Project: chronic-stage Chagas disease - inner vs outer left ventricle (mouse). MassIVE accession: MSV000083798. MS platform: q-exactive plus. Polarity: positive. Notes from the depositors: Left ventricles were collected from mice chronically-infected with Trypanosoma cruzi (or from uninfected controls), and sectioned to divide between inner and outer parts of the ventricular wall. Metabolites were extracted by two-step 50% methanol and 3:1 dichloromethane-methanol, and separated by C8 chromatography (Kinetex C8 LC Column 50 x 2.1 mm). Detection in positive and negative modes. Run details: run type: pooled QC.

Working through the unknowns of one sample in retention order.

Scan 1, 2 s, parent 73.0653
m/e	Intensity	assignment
55.055	100	C4H7+ (H2O lost)
73.065	40	precursor
53.039	6
58.042	5
55.019	3
-> Tentative composition C4H9O+.
Possible structures for C4H8O [M+H]+ (probability): 2-methylpropanal, CC(C)C=O: 0.18 | Butanone, CCC(C)=O: 0.14 | Butanal, CCCC=O: 0.06 | other: 0.62

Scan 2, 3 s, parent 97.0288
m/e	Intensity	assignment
97.029	100	precursor
69.034	64	C4H5O+ (CO lost)
55.055	42
79.055	13
79.018	12	C5H3O+ (H2O lost)
69.045	11
69.070	9
55.018	4	C3H3O+ (C2H2O lost)
67.055	2
51.024	2
71.013	2
76.028	2
95.050	2
74.094	2
-> Likely formula C5H4O2 ([M+H]+, ion C5H5O2+).
Possible structures for C5H4O2 [M+H]+ (probability): 4-Pyrone, O=c1ccocc1: 0.15 | 4-Cyclopentene-1,3-dione, O=C1C=CC(=O)C1: 0.04 | 2-Pyrone, O=c1cccco1: 0.04 | C#CC(=O)C=CO (in silico): 0.03 | other: 0.74

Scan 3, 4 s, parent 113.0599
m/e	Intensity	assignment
69.034	100	C4H5O+ (C2H4O lost)
113.060	92	precursor
70.029	13
67.055	12	C5H7+ (CH2O2 lost)
96.009	7
71.050	5	C4H7O+ (C2H2O lost)
95.049	4	C6H7O+ (H2O lost)
95.086	4
-> Tentatively (Hydroxyethyl)methacrylate, C=C(C)C(=O)OCCO (C6H10O3, [M+H-H2O]+).
Possible structures for C6H10O3 [M+H-H2O]+ (probability): (Hydroxyethyl)methacrylate, C=C(C)C(=O)OCCO: 0.64 | other: 0.36

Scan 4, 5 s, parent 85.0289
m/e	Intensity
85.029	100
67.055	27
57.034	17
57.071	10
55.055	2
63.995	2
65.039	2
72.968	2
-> Likely formula C4H4O2 ([M+H]+, ion C4H5O2+).

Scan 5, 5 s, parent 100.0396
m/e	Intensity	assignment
72.045	100	C3H6NO+ (CO lost)
100.040	41	precursor
55.018	16	C3H3O+ (CH3NO lost)
55.055	14
83.013	7	C4H3O2+ (NH3 lost)
56.050	6	C3H6N+ (CO2 lost)
54.035	6	C3H4N+ (CH2O2 lost)
82.029	5	C4H4NO+ (H2O lost)
83.086	5
57.071	5
72.081	5
-> Tentatively Succinimide, O=C1CCC(=O)N1 (C4H5NO2, [M+H]+).
Possible structures for C4H5NO2 [M+H]+ (probability): Succinimide, O=C1CCC(=O)N1: 0.56 | 5-iminooxolan-2-one, N=C1CCC(=O)O1: 0.12 | other: 0.32

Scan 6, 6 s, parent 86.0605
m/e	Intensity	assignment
86.060	100	precursor
69.034	11	C4H5O+ (NH3 lost)
58.066	6	C3H8N+ (CO lost)
69.070	3
72.967	2
57.894	1
-> Tentatively 2-Pyrrolidinone, OC1=NCCC1 (C4H7NO, [M+H]+).
Possible structures (probability): 2-Pyrrolidinone, OC1=NCCC1 as [M+H]+: 0.54 | gamma-Aminobutyric acid, NCCCC(=O)O as [M+H-H2O]+: 0.03 | other: 0.43

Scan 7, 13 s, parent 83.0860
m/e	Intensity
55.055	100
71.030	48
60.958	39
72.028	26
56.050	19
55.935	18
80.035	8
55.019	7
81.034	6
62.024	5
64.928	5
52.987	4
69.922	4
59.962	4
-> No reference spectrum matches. No confident formula. Neutral losses: C2H4 to 55.055. Low-mass fragments fit 55.055 C4H7+.

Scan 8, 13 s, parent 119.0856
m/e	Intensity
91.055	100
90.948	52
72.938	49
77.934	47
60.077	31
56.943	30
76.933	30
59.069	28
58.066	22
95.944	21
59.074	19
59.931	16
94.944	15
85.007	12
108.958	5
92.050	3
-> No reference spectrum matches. No confident formula. Neutral losses: C2H4 to 91.055. Low-mass fragments fit 91.055 C7H7+. Possible markers: 91.055 (benzyl or tropylium).
